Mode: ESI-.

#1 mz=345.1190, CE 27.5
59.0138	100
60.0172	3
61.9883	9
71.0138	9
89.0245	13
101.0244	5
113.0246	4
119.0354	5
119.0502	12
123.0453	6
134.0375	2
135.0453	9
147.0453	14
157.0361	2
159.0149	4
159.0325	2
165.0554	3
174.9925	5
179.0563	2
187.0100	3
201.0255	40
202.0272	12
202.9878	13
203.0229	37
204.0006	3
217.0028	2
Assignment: [M-H]- of C15H22O9; a weak lead is OCC1OC(OCC(O)C(O)c2ccc(O)cc2)C(O)C(O)C1O or something close to it.
Peaks: 59.0138 C2H3O2-; 71.0138 C3H3O2-; 89.0245 C3H5O3-; 101.0244 C4H5O3-; 119.0354 C4H7O4-; 119.0502 C8H7O-; 123.0453 C7H7O2-; 135.0453 C8H7O2-; 147.0453 C9H7O2-; 201.0255 C4H9O9-
Chance of each structure for C15H22O9 [M-H]-: aucubin, OCC1=CC(O)C2C=COC(OC3OC(CO)C(O)C(O)C3O)C12, p=0.27; OCC1OC(OCC(O)C(O)c2ccc(O)cc2)C(O)C(O)C1O, p=0.10; OCC(OC1OC(CO)C(O)C(O)C1O)C(O)c1ccc(O)cc1, p=0.09; OCC(O)C(OC1OC(CO)C(O)C(O)C1O)c1ccc(O)cc1, p=0.05; other, p=0.49

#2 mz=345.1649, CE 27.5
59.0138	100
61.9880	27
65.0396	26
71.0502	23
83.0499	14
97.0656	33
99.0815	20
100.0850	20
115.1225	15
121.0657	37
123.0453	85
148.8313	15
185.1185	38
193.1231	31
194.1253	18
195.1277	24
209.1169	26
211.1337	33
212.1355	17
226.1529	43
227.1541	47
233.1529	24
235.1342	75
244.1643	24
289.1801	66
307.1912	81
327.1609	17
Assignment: Fragments with one fitting formula: 123.0453 C7H7O2-, 121.0657 C8H9O-, 99.0815 C6H11O-, 97.0656 C6H9O-, 71.0502 C4H7O-, 65.0396 C5H5-, 59.0138 C2H3O2-.

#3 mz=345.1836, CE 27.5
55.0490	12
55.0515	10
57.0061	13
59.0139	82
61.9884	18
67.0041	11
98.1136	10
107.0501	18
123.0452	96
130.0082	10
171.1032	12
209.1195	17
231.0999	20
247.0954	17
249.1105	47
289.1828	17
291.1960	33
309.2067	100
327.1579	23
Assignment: Ion formula probably C18H30ClO4-.

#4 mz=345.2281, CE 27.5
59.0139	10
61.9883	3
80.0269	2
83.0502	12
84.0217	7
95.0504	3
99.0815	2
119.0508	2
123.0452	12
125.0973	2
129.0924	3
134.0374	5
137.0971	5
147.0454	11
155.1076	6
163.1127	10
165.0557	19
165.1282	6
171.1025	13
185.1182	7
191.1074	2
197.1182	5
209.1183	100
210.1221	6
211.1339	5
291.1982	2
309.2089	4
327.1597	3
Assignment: Ion formula C18H33O6-; adduct and structure open. Some main peaks are unassigned, so the spectrum may be mixed.

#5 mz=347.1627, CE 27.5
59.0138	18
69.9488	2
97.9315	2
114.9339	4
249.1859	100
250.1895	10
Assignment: Losses from the precursor: H3PO4 to 249.1859. Formula candidates: C16H28O6P- (59% of fragment height). If right, neutral C16H29O6P, [M-H]-. If C16H28O6P-: fragments: 249.1859 C16H25O2-, 59.0138 C2H3O2-.

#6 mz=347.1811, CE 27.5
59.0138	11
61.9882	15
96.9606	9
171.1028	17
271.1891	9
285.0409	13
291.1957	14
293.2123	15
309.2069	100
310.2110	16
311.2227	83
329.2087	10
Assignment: Fragments with one fitting formula: 171.1028 C9H15O3-, 59.0138 C2H3O2-.

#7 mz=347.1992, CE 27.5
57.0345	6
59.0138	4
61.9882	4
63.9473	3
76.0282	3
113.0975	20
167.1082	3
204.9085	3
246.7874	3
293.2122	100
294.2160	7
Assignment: C18H32ClO4-; most likely C18H32O4 as [M+Cl]-. No structure assigned.
Peaks: 57.0345 C3H5O-; 59.0138 C2H3O2-; 113.0975 C7H13O-; 293.2122 C18H29O3- (loss of H3ClO)

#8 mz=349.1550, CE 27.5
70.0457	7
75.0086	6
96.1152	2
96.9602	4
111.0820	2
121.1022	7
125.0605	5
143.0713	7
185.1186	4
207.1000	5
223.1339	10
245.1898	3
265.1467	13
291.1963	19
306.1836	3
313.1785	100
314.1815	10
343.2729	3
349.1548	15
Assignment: Losses from the precursor: HCl to 313.1785. Fragments with one fitting formula: 143.0713 C7H11O3-, 121.1022 C9H13-, 75.0086 C2H3O3-.

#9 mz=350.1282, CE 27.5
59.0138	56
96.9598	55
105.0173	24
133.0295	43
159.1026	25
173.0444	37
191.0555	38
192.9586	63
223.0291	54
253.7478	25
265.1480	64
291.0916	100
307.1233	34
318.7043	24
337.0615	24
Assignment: Losses from the precursor: HNCO to 307.1233. Fragments with one fitting formula: 159.1026 C8H15O3-, 59.0138 C2H3O2-.

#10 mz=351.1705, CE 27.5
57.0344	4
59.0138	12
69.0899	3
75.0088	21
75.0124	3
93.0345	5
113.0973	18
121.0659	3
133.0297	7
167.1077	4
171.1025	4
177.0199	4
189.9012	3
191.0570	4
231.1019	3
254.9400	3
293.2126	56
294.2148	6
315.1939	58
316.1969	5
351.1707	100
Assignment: Losses from the precursor: HCl to 315.1939. Fragments with one fitting formula: 171.1025 C9H15O3-, 121.0659 C8H9O-, 113.0973 C7H13O-, 93.0345 C6H5O-, 75.0088 C2H3O3-, 59.0138 C2H3O2-, 57.0344 C3H5O-.

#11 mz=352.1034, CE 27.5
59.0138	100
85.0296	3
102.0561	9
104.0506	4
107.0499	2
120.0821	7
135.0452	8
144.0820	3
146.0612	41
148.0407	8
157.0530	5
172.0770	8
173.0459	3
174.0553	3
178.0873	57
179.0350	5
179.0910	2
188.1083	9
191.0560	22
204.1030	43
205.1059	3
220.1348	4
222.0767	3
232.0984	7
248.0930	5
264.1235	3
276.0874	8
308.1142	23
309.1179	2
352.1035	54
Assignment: Losses from the precursor: CO2 to 308.1142. Formula candidates: C16H18NO8- (93% of fragment height). If right, neutral C16H19NO8, [M-H]-. If C16H18NO8-: assigned ions: 308.1142 C15H18NO6-, 276.0874 C14H14NO5-, 248.0930 C13H14NO4-, 232.0984 C13H14NO3-, 204.1030 C12H14NO2-, 191.0560 C7H11O6-, 188.1083 C12H14NO-, 179.0350 C9H7O4-, 178.0873 C10H12NO2-, 172.0770 C11H10NO-, 148.0407 C8H6NO2-, 146.0612 C9H8NO-, 135.0452 C8H7O2-, 120.0821 C8H10N-, 104.0506 C7H6N-, 102.0561 C4H8NO2-, 59.0138 C2H3O2-.

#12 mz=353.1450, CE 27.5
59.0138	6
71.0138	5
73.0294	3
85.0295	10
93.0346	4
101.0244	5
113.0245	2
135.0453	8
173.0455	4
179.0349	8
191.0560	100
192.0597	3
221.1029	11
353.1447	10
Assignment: C14H25O10-; most likely C14H26O10 as [M-H]-. No structure assigned.
Peaks: 59.0138 C2H3O2-; 71.0138 C3H3O2-; 85.0295 C4H5O2-; 101.0244 C4H5O3-; 135.0453 C8H7O2-; 179.0349 C9H7O4-; 191.0560 C7H11O6-; 221.1029 C9H17O6-; 353.1447 C14H25O10- precursor

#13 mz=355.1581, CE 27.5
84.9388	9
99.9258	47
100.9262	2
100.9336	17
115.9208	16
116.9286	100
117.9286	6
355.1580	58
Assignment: Likely iron adduct ion: FeC17H31O4-.

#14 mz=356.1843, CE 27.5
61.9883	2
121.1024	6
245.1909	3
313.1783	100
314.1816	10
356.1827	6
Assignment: Losses from the precursor: HNCO to 313.1783. Formula candidates: C14H31NO7P- (61% of fragment height). If C14H31NO7P-: assigned ions: 313.1783 C13H30O6P-, 121.1024 C9H13-.

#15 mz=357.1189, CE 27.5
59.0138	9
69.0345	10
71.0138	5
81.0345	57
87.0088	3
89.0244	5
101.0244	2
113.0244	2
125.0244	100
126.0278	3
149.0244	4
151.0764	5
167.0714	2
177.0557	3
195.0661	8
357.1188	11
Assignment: [M-H]- of C16H22O9; a weak lead is sweroside, C=CC1C(OC2OC(CO)C(O)C(O)C2O)OC=C2C(=O)OCCC21 or something close to it.
Peaks: 59.0138 C2H3O2-; 69.0345 C4H5O-; 71.0138 C3H3O2-; 81.0345 C5H5O-; 89.0244 C3H5O3-; 125.0244 C6H5O3-; 149.0244 C8H5O3-; 151.0764 C9H11O2-; 195.0661 C10H11O4-; 357.1188 C16H21O9- precursor
Chance of each structure for C16H22O9 [M-H]-: sweroside, C=CC1C(OC2OC(CO)C(O)C(O)C2O)OC=C2C(=O)OCCC21, p=0.53; other, p=0.47
